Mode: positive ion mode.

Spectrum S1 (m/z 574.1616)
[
[201.0390,177] C8H9O6+
[187.0232,270] C7H7O6+
[155.0335,999] C7H7O4+
[141.0180,190] C6H5O4+
[127.0388,545] C6H7O3+
[115.0386,223] C5H7O3+
[113.0230,397] C5H5O3+
[111.0439,315] C6H7O2+
[97.0283,324] C5H5O2+
[85.0282,242] C4H5O2+
]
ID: Tentative composition C20H32NO18+. Retention 1.9 min.

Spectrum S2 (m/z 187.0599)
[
[169.0497,444] C8H9O4+
[127.0390,530] C6H7O3+
[125.0596,907] C7H9O2+
[119.9751,533]
[109.0645,457] C7H9O+
[109.0282,421] C6H5O2+
[101.9646,999]
[100.9565,464]
[97.0647,524] C6H9O+
[84.0443,581]
]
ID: Tentative composition C8H11O5+. Retention 2.4 min.
Ranked candidates for C8H10O5 [M+H]+: CC1=CC(O)C(O)C2OC(=O)OC12 0.07 | Endothall, O=C(O)C1C2CCC(O2)C1C(=O)O 0.07 | CC12OC1C1OC(=O)OC1CC2O (in silico) 0.04 | none of these 0.82

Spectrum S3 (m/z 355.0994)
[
[355.0996,417] C14H20NaO9+ precursor
[259.9625,133]
[249.1846,804]
[241.9510,411]
[193.0473,125] C8H10NaO4+
[192.0390,437] C8H9NaO4+•
[177.0912,380] C11H13O2+
[176.1198,304] C12H16O+•
[161.0959,999] C11H13O+
[153.0187,221] C7H5O4+
]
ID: Likely formula C14H20O9 ([M+Na]+, ion C14H20NaO9+). Class: Organooxygen compounds. Another ion of the same compound would help confirm this. Retention 2.6 min.

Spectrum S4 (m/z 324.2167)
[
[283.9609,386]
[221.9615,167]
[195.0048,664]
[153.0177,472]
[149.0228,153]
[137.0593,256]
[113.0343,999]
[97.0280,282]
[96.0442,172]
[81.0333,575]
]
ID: Tentative composition C18H30NO4+. Much of the strong signal is not assigned to this ion. Retention 2.6 min.

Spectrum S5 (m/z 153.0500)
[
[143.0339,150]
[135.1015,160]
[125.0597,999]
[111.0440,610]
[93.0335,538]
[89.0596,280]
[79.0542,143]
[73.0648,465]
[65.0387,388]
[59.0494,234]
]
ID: Low-mass fragments fit 79.0542 C6H7+, 65.0387 C5H5+. Retention 2.2 min.

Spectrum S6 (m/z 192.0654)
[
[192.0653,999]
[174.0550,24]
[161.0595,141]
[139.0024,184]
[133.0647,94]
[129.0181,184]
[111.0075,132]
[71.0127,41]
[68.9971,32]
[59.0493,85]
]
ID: Tentative composition C10H10NO3+. Retention 1.8 min.

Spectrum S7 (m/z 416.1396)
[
[155.0334,999] C7H7O4+
[127.0386,285] C6H7O3+
[123.0472,135]
[115.0385,147] C5H7O3+
[97.0283,249] C5H5O2+
[96.0441,64]
[85.0282,396] C4H5O2+
[73.0281,191] C3H5O2+
[69.0333,180] C4H5O+
[61.0396,192]
]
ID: Likely formula C14H22O13 ([M+NH4]+, ion C14H26NO13+). Retention 1.5 min.
Ranked candidates for C14H22O13 [M+NH4]+: O=C(O)CC1OC(OC2C(CC(=O)O)OC(O)C(O)C2O)C(O)C(O)C1O 0.04 | O=C(O)CC1OC(OC2OC(CC(=O)O)C(O)C(O)C2O)C(O)C(O)C1O 0.04 | COC(=O)C1OC(OC2OC(C(=O)OC)C(O)C(O)C2O)C(O)C(O)C1O 0.03 | none of these 0.89

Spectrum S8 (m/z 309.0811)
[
[136.0617,125]
[127.0388,376] C6H7O3+
[97.0283,500] C5H5O2+
[96.0441,262]
[85.0283,999] C4H5O2+
[73.0283,207] C3H5O2+
[71.0491,217] C4H7O+
[71.0127,154] C3H3O2+
[69.0335,381] C4H5O+
[57.0337,169] C3H5O+
]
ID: Tentative composition C11H17O10+. Retention 1.4 min.

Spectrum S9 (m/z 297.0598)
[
[281.0494,117]
[157.9737,104]
[155.9742,108]
[153.0180,999] C7H5O4+
[149.0230,348] C8H5O3+
[109.0279,168] C6H5O2+
[97.0283,120] C5H5O2+
[85.0283,185] C4H5O2+
[81.0697,102] C6H9+
[81.0338,95] C5H5O+
]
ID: Tentative composition C13H13O8+. Retention 2.3 min.

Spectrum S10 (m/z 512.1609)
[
[315.0687,47]
[297.0599,143]
[171.0653,110] C8H11O4+
[171.0286,149] C7H7O5+
[167.0705,48] C9H11O3+
[153.0180,999] C7H5O4+
[139.0383,43] C7H7O3+
[127.0386,41] C6H7O3+
[97.0281,71] C5H5O2+
[85.0280,137] C4H5O2+
]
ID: [M+NH4]+ of C19H26O15; a weak lead is 6-O-Galloylsucrose, O=C(OCC1OC(OC2(CO)OC(CO)C(O)C2O)C(O)C(O)C1O)c1cc(O)c(O)c(O)c1 or something close to it. Retention 2.1 min.
Ranked candidates for C19H26O15 [M+NH4]+: 6-O-Galloylsucrose, O=C(OCC1OC(OC2(CO)OC(CO)C(O)C2O)C(O)C(O)C1O)c1cc(O)c(O)c(O)c1 0.25 | 6a(2)-O-Galloylsucrose, O=C(OCC1OC(CO)(OC2OC(CO)C(O)C(O)C2O)C(O)C1O)c1cc(O)c(O)c(O)c1 0.08 | none of these 0.67

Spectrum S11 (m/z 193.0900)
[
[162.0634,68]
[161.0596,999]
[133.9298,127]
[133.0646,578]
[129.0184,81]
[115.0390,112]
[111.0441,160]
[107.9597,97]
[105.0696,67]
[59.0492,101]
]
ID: Low-mass fragments fit 59.0492 C3H7O+. Retention 2.3 min.

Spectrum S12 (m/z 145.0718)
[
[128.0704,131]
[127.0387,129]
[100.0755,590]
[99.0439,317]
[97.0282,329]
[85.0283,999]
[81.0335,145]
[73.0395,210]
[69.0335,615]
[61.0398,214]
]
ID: Tentative composition C4H9N4O2+. Retention 1.5 min.

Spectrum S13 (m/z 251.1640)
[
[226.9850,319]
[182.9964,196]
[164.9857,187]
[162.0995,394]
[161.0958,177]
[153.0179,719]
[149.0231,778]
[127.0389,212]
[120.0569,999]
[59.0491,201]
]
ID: Likely formula C15H22O3 ([M+H]+, ion C15H23O3+). Much of the strong signal is not assigned to this ion. Retention 2.5 min.

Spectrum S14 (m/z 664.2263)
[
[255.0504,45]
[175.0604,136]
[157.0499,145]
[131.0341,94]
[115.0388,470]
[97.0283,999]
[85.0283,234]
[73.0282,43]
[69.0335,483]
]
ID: Low-mass fragments fit 131.0341 C5H7O4+, 115.0388 C5H7O3+, 97.0283 C5H5O2+, 85.0283 C4H5O2+, 69.0335 C4H5O+. Retention 1.7 min.

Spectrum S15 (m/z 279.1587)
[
[149.0231,999] C8H5O3+
[138.0630,54]
[137.0595,348] C8H9O2+
[96.0442,265]
[57.0701,60] C4H9+
]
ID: [M+H]+ of C16H22O4; a weak lead is Dibutyl phthalate, CCCCOC(=O)c1ccccc1C(=O)OCCCC or something close to it. Retention 1.6 min.
Ranked candidates for C16H22O4 [M+H]+: Dibutyl phthalate, CCCCOC(=O)c1ccccc1C(=O)OCCCC 0.53 | Diisobutyl phthalate, CC(C)COC(=O)c1ccccc1C(=O)OCC(C)C 0.07 | Octyl hydrogen phthalate, CCCCCCCCOC(=O)c1ccccc1C(=O)O 0.03 | none of these 0.37

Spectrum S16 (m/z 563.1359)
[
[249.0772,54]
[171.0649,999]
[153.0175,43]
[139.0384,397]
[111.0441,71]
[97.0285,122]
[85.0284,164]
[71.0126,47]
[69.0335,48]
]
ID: Low-mass fragments fit 171.0649 C8H11O4+, 139.0384 C7H7O3+, 111.0441 C6H7O2+, 97.0285 C5H5O2+, 85.0284 C4H5O2+. Retention 2.0 min.

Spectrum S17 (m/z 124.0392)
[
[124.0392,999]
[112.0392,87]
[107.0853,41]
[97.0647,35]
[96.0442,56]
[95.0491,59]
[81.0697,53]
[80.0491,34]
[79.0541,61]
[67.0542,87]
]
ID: Likely formula C6H5NO2 ([M+H]+, ion C6H6NO2+). Retention 2.5 min.

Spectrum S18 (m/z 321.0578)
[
[183.0653,347] C9H11O4+
[177.0549,555] C10H9O3+
[167.0698,456] C9H11O3+
[160.0966,410]
[157.0611,353]
[155.0701,213] C8H11O3+
[149.0597,424] C9H9O2+
[121.0646,215] C8H9O+
[96.0442,999]
[85.0283,608] C4H5O2+
]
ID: Tentative composition C13H14NaO8+. Another ion of the same compound would help confirm this. Retention 1.4 min.

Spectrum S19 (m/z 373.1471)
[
[373.1461,265] C15H26NaO9+ precursor
[286.0089,118]
[203.0524,111] C6H12NaO6+
[193.0834,95] C9H14NaO3+
[169.0130,999] C7H5O5+
[167.0704,271] C9H11O3+
[163.0754,144] C10H11O2+
[113.0231,741] C5H5O3+
[96.0443,118]
[73.0466,339]
]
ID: Tentative composition C15H26NaO9+. Another ion of the same compound would help confirm this. Retention 2.2 min.

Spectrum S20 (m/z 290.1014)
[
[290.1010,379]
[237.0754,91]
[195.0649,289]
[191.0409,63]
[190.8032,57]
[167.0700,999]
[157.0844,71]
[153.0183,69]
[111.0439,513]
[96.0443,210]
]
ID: Formula candidates: C15H16NO5+, score 0.60. The first would be C15H15NO5 as [M+H]+. Under C15H16NO5+: peaks explained: 237.0754 C12H13O5+, 195.0649 C10H11O4+, 167.0700 C9H11O3+, 153.0183 C7H5O4+, 111.0439 C6H7O2+, 96.0443 C5H6NO+. Retention 2.3 min.

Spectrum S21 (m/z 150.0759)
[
[132.1017,999]
[121.0646,544]
[115.0387,387] C5H7O3+
[107.0853,338]
[87.0439,356] C4H7O2+
[85.0283,340] C4H5O2+
[73.0646,926] C4H9O+
[73.0283,949] C3H5O2+
[69.0335,697] C4H5O+
[59.0492,519] C3H7O+
]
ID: The ion is C5H12NO4+. Retention 1.4 min.

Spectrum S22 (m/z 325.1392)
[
[325.1387,340] C15H21N2O6+ precursor
[319.7687,63]
[191.1806,49]
[134.0448,56] C4H8NO4+
[127.0386,67] C6H7O3+
[97.0283,999] C5H5O2+
[96.0443,523] C5H6NO+
[88.0397,52] C3H6NO2+
[85.0283,51] C4H5O2+
[71.0127,101] C3H3O2+
]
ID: Tentative composition C15H21N2O6+. Retention 2.2 min.
Ranked candidates for C15H21N2O6 [M]+: CC(=O)OCC1OC([n+]2cccc(C(=O)N(C)C)c2)C(O)C1O 0.11 | none of these 0.89

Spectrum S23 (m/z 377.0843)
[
[203.0524,100]
[189.0876,109]
[179.0552,275] C6H11O6+
[133.0493,999] C5H9O4+
[115.0388,629] C5H7O3+
[97.0283,254] C5H5O2+
[85.0283,564] C4H5O2+
[73.0283,438] C3H5O2+
[69.0335,327] C4H5O+
[57.0337,220] C3H5O+
]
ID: Likely formula C13H22O10 ([M+K]+, ion C13H22KO10+). Another ion of the same compound would help confirm this. Retention 1.5 min.

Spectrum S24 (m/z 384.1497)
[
[157.0493,509] C7H9O4+
[121.0645,98] C8H9O+
[115.0388,468] C5H7O3+
[97.0283,999] C5H5O2+
[85.0283,385] C4H5O2+
[69.0334,179] C4H5O+
]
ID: Likely formula C14H22O11 ([M+NH4]+, ion C14H26NO11+). Retention 2.4 min.

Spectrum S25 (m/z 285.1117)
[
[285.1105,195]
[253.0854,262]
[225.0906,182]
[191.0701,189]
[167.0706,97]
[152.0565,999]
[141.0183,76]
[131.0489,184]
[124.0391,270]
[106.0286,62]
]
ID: Tentative composition C17H17O4+. A better scan would help confirm this. Much of the strong signal is not assigned to this ion. Retention 1.7 min.

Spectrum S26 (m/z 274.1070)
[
[274.1066,226] C15H16NO4+ precursor
[181.0493,89] C9H9O4+
[179.0705,187] C10H11O3+
[165.0543,71] C9H9O3+
[153.0176,93] C7H5O4+
[147.0439,999] C9H7O2+
[143.0336,81] C6H7O4+
[125.0237,142] C6H5O3+
[97.0284,81] C5H5O2+
[96.0443,603] C5H6NO+
]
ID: Tentative composition C15H16NO4+. Retention 2.0 min.

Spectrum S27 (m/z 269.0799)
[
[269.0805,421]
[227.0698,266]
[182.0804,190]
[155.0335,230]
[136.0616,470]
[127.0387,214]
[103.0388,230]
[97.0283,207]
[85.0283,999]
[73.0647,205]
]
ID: Losses from the precursor: C2H2O to 227.0698. Low-mass fragments fit 136.0616 C5H6N5+, 127.0387 C6H7O3+, 103.0388 C4H7O3+, 97.0283 C5H5O2+, 85.0283 C4H5O2+, 73.0647 C4H9O+. Often a marker: 136.0616 (protonated adenine); isomers are possible. Retention 1.6 min.

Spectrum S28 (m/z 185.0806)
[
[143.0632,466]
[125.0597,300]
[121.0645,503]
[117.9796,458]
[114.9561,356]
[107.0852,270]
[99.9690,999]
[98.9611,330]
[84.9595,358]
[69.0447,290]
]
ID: The ion is C9H13O4+. A better scan would help confirm this. Much of the strong signal is not assigned to this ion. Retention 2.7 min.

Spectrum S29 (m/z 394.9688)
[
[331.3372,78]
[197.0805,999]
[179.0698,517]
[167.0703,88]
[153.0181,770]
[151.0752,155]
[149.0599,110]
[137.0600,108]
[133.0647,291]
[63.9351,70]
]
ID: Low-mass fragments fit 167.0703 C9H11O3+, 151.0752 C9H11O2+, 137.0600 C8H9O2+. Formula candidates: C10H14KO10P2+, score 0.13. Retention 2.7 min.

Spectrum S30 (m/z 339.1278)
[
[175.0590,999] C7H11O5+
[157.0494,540] C7H9O4+
[139.0388,945] C7H7O3+
[115.0389,322] C5H7O3+
[111.0439,641] C6H7O2+
[97.0283,836] C5H5O2+
[85.0283,776] C4H5O2+
[83.0489,378] C5H7O+
[71.0491,366] C4H7O+
[69.0335,350] C4H5O+
]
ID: Likely formula C13H22O10 ([M+H]+, ion C13H23O10+). Retention 1.6 min.

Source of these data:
Organisms in the study include: Bacteria, Fungi
Instrument: Q Exactive Plus
Preparation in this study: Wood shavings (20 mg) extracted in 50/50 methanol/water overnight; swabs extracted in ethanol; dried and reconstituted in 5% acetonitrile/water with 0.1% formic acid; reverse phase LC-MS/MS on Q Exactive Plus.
Method: reverse phase LC-MS/MS, Q Exactive Plus
Material: wood shavings extract
Study: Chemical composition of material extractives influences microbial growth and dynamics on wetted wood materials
